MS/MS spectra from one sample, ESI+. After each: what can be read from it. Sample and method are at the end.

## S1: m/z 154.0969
68.0499[5] C4H6N+ | 79.0555[2] | 83.0605[8] C4H7N2+ | 95.0602[100] C5H7N2+ | 96.0627[6] | 108.0445[3] | 109.0522[2] | 109.0749[4] C6H9N2+ |
110.0337[14] C4H4N3O+ | 110.0674[4] | 112.0875[7] C5H10N3+ | 118.9205[4] | 123.0921[3] | 135.0297[13] | 136.0126[7] | 152.0586[4]
[M+H]+ of C7H11N3O; a weak lead is N-Acetylhistamine, CC(=O)NCCc1c[nH]cn1 or something close to it. Confidence 0.55. Eluted at 16 s.
Candidates for C7H11N3O [M+H]+, with the chance of each: N-Acetylhistamine, CC(=O)NCCc1c[nH]cn1 (0.47); other (0.53)

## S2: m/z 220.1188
119.0354[8] C5H3N4+ | 121.0505[4] | 136.0617[10] C5H6N5+ | 148.0612[100] C6H6N5+ | 149.0636[5] | 160.0618[5] C7H6N5+ | 162.0773[4] C7H8N5+ | 185.0812[5] C10H9N4+ |
202.1081[4] | 220.1189[29] C10H14N5O+ precursor
Tentatively Zeatin, CC(=CCNc1nc[nH]c2ncnc1-2)CO (C10H13N5O, [M+H]+). Confidence 0.58. Eluted at 21 s.
Candidates for C10H13N5O [M+H]+, with the chance of each: Zeatin, CC(=CCNc1nc[nH]c2ncnc1-2)CO (0.58); 3-ethyl-1-(7H-purin-6-yl)azetidin-3-ol, CCC1(O)CN(c2ncnc3nc[nH]c23)C1 (0.09); other (0.33)

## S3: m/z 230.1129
70.0654[56] C4H8N+ | 84.0807[12] C5H10N+ | 95.0598[13] C5H7N2+ | 96.0806[11] C6H10N+ | 109.0655[10] C7H9O+ | 110.0686[15] | 111.0457[9] | 113.0696[10] C5H9N2O+ |
114.0547[20] C5H8NO2+ | 121.0756[17] C7H9N2+ | 123.0810[10] | 125.0707[9] C6H9N2O+ | 126.0572[10] | 133.0747[23] C8H9N2+ | 137.0690[10] | 138.1031[18] C7H12N3+ |
139.0869[26] C7H11N2O+ | 140.0698[9] C7H10NO2+ | 141.0663[20] C6H9N2O2+ | 142.0860[100] C7H12NO2+ | 143.0872[14] | 147.0908[14] | 159.0759[12] C6H11N2O3+ | 163.0872[12] |
175.0862[9] | 184.1066[73] C8H14N3O2+ | 193.0962[15] | 230.1133[79] C9H16N3O4+ precursor
Tentative composition C9H16N3O4+. Confidence 0.62. Eluted at 23 s.

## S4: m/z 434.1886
72.0816[4] C4H10N+ | 112.1132[6] C7H14N+ | 127.0868[19] C6H11N2O+ | 136.0607[6] | 151.0843[5] | 159.0596[7] C6H11N2OS+ | 169.0969[50] C8H13N2O2+ | 183.1125[10] C9H15N2O2+ |
201.0695[32] | 215.0834[5] | 235.0575[5] | 240.1694[14] C12H22N3O2+ | 257.2002[7] | 267.1837[5] | 272.1435[8] C12H22N3O2S+ | 289.1681[5] |
304.1148[7] C12H22N3O2S2+ | 306.1313[9] C12H24N3O2S2+ | 323.1577[17] C12H27N4O2S2+ | 347.1576[5] C14H27N4O2S2+ | 374.1619[9] | 375.1562[5] | 392.1781[17] C15H30N5O3S2+ | 393.1814[4] |
406.1906[5] C16H32N5O3S2+ | 416.1811[7] C17H30N5O3S2+ | 417.1599[6] C17H29N4O4S2+ | 434.1884[100] C17H32N5O4S2+ precursor
Likely formula C17H31N5O4S2 ([M+H]+, ion C17H32N5O4S2+). Class: Carboxylic acids and derivatives. Confidence 0.84. Eluted at 25 s.

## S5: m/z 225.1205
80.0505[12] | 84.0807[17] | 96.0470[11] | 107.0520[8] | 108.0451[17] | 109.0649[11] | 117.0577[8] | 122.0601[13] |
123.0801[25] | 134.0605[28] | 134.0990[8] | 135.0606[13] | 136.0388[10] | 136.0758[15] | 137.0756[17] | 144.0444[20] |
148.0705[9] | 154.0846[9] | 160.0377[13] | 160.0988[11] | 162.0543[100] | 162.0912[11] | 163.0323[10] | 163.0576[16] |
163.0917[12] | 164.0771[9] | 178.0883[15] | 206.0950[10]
Tentative composition C9H18N2NaO3+. This ion alone may not settle the call. Much of the strong signal is not assigned to this ion. Eluted at 26 s.

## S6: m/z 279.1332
70.0657[13] C4H8N+ | 84.0803[5] C5H10N+ | 91.0537[25] C7H7+ | 107.0496[10] C7H7O+ | 109.0653[7] C7H9O+ | 110.0715[12] | 114.0562[6] C5H8NO2+ | 116.0703[35] C5H10NO2+ |
118.0645[9] C8H8N+ | 119.0493[24] C8H7O+ | 123.0801[32] | 124.0874[7] | 129.1025[7] C6H13N2O+ | 134.0627[7] | 136.0750[100] C8H10NO+ | 137.0767[13] |
146.0605[5] C9H8NO+ | 148.0394[5] C8H6NO2+ | 160.0756[6] C10H10NO+ | 163.0305[7] | 171.0455[6] C11H7O2+ | 172.0746[7] C11H10NO+ | 176.0716[12] C10H10NO2+ | 191.0862[7] |
218.1213[5] | 221.1125[8] | 261.0927[6] | 277.1176[10]
[M+H]+ of C14H18N2O4; a weak lead is tyrosyl-proline, NC(Cc1ccc(O)cc1)C(=O)N1CCCC1C(=O)O or something close to it. Confidence 0.55. Eluted at 40 s.
Candidates for C14H18N2O4 [M+H]+, with the chance of each: tyrosyl-proline, NC(Cc1ccc(O)cc1)C(=O)N1CCCC1C(=O)O (0.55); other (0.45)

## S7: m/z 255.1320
84.0808[18] C5H10N+ | 91.0558[4] C7H7+ | 97.0653[6] C6H9O+ | 106.0642[6] C7H8N+ | 118.0653[4] C8H8N+ | 120.0796[8] C8H10N+ | 122.0604[6] C7H8NO+ | 123.0805[9] |
132.0816[6] C9H10N+ | 133.0898[16] | 134.0953[8] | 137.0950[6] C9H13O+ | 143.0697[5] C7H11O3+ | 146.0977[8] C10H12N+ | 148.1117[100] C10H14N+ | 149.1161[10] |
150.0918[5] C9H12NO+ | 155.0892[4] | 158.0948[8] C11H12N+ | 163.1224[6] C10H15N2+ | 164.1066[17] C10H14NO+ | 173.1067[5] C11H13N2+ | 175.1219[26] C11H15N2+ | 176.1072[7] C11H14NO+ |
182.1153[6] | 191.1181[7] C11H15N2O+ | 195.1120[4] C10H15N2O2+ | 237.1226[5] C12H17N2O3+
Likely formula C12H18N2O4 ([M+H]+, ion C12H19N2O4+). Confidence 0.86. Eluted at 44 s.
Candidates for C12H18N2O4 [M+H]+, with the chance of each: pyrraline, NC(CCCCn1c(C=O)ccc1CO)C(=O)O (0.30); other (0.70)

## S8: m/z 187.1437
69.0714[5] C5H9+ | 81.0692[6] C6H9+ | 84.0808[6] C5H10N+ | 86.0967[100] C5H12N+ | 97.0655[5] C6H9O+ | 113.9637[5] | 120.9930[6] | 126.0906[5] C7H12NO+ |
128.1077[42] C7H14NO+ | 136.0500[5] | 145.1328[15] C7H17N2O+
Tentatively N-(5-acetamidopentyl)acetamide, CC(=O)NCCCCCNC(C)=O (C9H18N2O2, [M+H]+). Class: Carboxylic acids and derivatives. Confidence 0.51. Eluted at 48 s.
Candidates for C9H18N2O2 [M+H]+, with the chance of each: N-(5-acetamidopentyl)acetamide, CC(=O)NCCCCCNC(C)=O (0.51); other (0.49)

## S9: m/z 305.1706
82.0640[12] C5H8N+ | 84.0804[13] C5H10N+ | 86.0975[8] C5H12N+ | 100.0754[100] C5H10NO+ | 101.0791[8] | 102.0535[3] | 109.0640[4] | 110.0715[7] |
121.0996[5] C9H13+ | 123.0796[6] | 126.0562[4] C6H8NO2+ | 128.0684[4] | 130.0911[3] | 132.1019[12] C6H14NO2+ | 133.1064[4] | 144.1077[4] |
146.0195[4] | 146.0804[28] C6H12NO3+ | 151.0747[4] | 156.0656[6] C7H10NO3+ | 158.0702[4] | 169.0894[3] | 169.1330[6] C9H17N2O+ | 173.0937[5] |
215.1400[5] C10H19N2O3+ | 247.0813[4] | 259.1620[7] | 303.1379[4]
Likely formula C13H24N2O6 ([M+H]+, ion C13H25N2O6+). Confidence 0.84. Eluted at 65 s.

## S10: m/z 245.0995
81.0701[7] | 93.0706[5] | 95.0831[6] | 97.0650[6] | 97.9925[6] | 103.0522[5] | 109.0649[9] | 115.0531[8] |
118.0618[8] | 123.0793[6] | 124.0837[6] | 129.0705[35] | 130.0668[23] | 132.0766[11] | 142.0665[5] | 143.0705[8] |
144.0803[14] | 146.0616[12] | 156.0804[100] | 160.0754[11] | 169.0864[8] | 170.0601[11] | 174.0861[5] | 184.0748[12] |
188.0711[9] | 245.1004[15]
By mass alone: 129.0705 C10H9+, 81.0701 C6H9+. Eluted at 87 s.

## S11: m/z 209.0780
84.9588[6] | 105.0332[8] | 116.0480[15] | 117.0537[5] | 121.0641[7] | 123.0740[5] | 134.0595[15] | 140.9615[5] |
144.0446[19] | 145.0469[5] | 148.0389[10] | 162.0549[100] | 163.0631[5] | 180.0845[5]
No annotation. Eluted at 112 s.

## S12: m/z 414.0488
85.0285[28] C4H5O2+ | 97.0285[18] C5H5O2+ | 98.9758[11] C2H5Cl2+ | 109.0287[18] C6H5O2+ | 110.9753[35] C3H5Cl2+ | 116.0695[15] | 117.0090[21] C5H6ClO+ | 121.0059[32] C4H6ClO2+ |
127.0390[19] C6H7O3+ | 133.0055[14] C5H6ClO2+ | 145.0046[36] C6H6ClO2+ | 158.9962[23] C4H9Cl2O2+ | 163.0155[54] C6H8ClO3+ | 170.9966[27] C5H9Cl2O2+ | 180.9815[18] C6H7Cl2O2+ | 182.9954[50] C6H9Cl2O2+ |
198.9913[100] C6H9Cl2O3+ | 201.0012[42] | 218.9734[21] | 219.0205[26] | 226.9939[13] C6H8ClO7+ | 236.9845[28] C6H12Cl3O3+ | 237.0270[31] | 254.9469[13] |
290.9939[30] C9H14Cl3O4+ | 296.9579[12] | 309.0027[14] C9H16Cl3O5+ | 326.9714[15]
Likely Sucralose, OCC1OC(OC2(CCl)OC(CCl)C(O)C2O)C(O)C(O)C1Cl or a close isomer (C12H19Cl3O8, [M+NH4]+). Confidence 0.86. Eluted at 179 s.
Candidates for C12H19Cl3O8 [M+NH4]+, with the chance of each: Sucralose, OCC1OC(OC2(CCl)OC(CCl)C(O)C2O)C(O)C(O)C1Cl (0.18); OCC1OC(CCl)(OC2OC(CCl)C(Cl)C(O)C2O)C(O)C1O (0.15); OCC1(OC2OC(CCl)C(Cl)C(O)C2O)OC(CCl)C(O)C1O (0.15); OC1C(CCl)OC(OC2(CCl)OC(CCl)C(O)C2O)C(O)C1O (0.10); CC1(OC2OC(CO)C(Cl)C(O)C2O)OC(C(Cl)Cl)C(O)C1O (0.08); other (0.34)

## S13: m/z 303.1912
84.0816[8] C5H10N+ | 86.0974[6] C5H12N+ | 88.0391[6] C3H6NO2+ | 95.0864[5] C7H11+ | 98.0950[8] C6H12N+ | 105.0690[8] C8H9+ | 115.0746[4] | 116.0717[4] |
119.0855[17] C9H11+ | 121.1022[6] C9H13+ | 123.0832[5] | 129.0987[5] | 130.0895[4] | 144.1021[100] C7H14NO2+ | 144.1387[4] | 145.1044[15] |
146.0590[7] C9H8NO+ | 159.1176[20] C12H15+ | 163.1239[5] C10H15N2+ | 164.0784[5] | 173.1314[7] C13H17+ | 191.1432[10] C13H19O+ | 201.1267[9] | 202.1307[4] |
211.0605[4] | 219.1401[7] | 246.1127[5] | 301.1249[4]
Likely formula C14H26N2O5 ([M+H]+, ion C14H27N2O5+). A better scan would help confirm this. Confidence 0.75. Eluted at 186 s.

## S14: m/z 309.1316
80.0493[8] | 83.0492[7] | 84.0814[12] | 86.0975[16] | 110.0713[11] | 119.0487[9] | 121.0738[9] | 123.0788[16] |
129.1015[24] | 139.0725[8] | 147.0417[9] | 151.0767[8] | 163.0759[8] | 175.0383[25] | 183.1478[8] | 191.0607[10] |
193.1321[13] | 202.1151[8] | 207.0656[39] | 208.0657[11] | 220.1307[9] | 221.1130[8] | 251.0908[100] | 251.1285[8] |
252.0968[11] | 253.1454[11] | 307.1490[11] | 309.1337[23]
By mass alone: 86.0975 C5H12N+, 84.0814 C5H10N+. Commonly read as 86.0975 (leucine or isoleucine immonium), though other structures fit. Eluted at 190 s.

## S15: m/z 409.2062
84.0812[11] C5H10N+ | 110.0723[14] | 116.0707[6] C5H10NO2+ | 120.0806[18] C8H10N+ | 121.0740[6] | 129.1031[8] C6H13N2O+ | 136.0761[8] C8H10NO+ | 157.0634[6] |
166.0855[6] C9H12NO2+ | 167.0820[6] C8H11N2O2+ | 180.1012[5] C10H14NO2+ | 195.0962[6] C6H15N2O5+ | 215.1412[6] | 223.1443[5] C12H19N2O2+ | 225.1229[5] C11H17N2O3+ | 235.1022[5] C7H15N4O5+ |
237.1087[7] C8H17N2O6+ | 251.1221[5] C9H19N2O6+ | 267.1188[5] | 303.1222[5] C17H19O5+ | 347.1688[6] C17H23N4O4+ | 349.1681[6] | 391.1937[95] C19H27N4O5+ | 392.1998[22] |
393.2038[6] | 407.1922[17] | 407.2473[5] | 409.2045[100] C19H29N4O6+ precursor
[M+H]+ of C19H28N4O6; a weak lead is Tyr-Leu-Asn, CC(C)CC(NC(=O)C(N)Cc1ccc(O)cc1)C(=O)NC(CC(N)=O)C(=O)O or something close to it. A better scan would help confirm this. Confidence 0.50. Eluted at 191 s.

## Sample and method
Sample origin: Homo sapiens
Instrument: maXis
Study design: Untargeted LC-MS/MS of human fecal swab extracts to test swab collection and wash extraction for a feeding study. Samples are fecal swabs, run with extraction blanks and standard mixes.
This injection: method: C18 RP-UHPLC, positive ESI, Bruker maXis Impact HD; extract: 90% ethanol, resuspended in 50% methanol; material: feces (swab extract)
Project: feeding study
